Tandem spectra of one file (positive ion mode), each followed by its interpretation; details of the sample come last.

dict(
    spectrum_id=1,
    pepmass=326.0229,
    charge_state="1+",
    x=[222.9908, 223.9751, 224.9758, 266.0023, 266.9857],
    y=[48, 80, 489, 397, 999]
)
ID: Reads as inorganic or metal-containing ion. Retention time: 5295 s.

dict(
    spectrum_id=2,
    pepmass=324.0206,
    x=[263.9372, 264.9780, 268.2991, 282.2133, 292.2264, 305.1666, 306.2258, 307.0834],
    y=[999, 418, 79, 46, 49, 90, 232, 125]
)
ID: Reads as inorganic or metal-containing ion. A better scan would help confirm this. Retention time: 5297 s.

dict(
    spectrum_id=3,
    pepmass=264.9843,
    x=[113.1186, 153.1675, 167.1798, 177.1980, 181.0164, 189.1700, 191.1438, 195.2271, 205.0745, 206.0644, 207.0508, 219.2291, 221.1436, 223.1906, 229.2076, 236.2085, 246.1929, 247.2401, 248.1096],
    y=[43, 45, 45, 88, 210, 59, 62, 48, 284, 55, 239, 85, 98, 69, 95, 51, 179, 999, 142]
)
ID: Reads as inorganic or metal-containing ion. A better scan would help confirm this. Retention time: 5320 s.

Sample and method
Source: Homo sapiens
Mass spectrometer: LTQ Orbitrap Velos
Strain: Calu-3
Time: 7 h
Extract: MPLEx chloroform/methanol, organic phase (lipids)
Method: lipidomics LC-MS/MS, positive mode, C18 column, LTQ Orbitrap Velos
Treatment: pandemic H1N1 influenza virus (Cal04)
Material: cultured lung cells, lipid extract
Dataset: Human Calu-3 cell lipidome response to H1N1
Tags: omics, lipidomics, H7N9
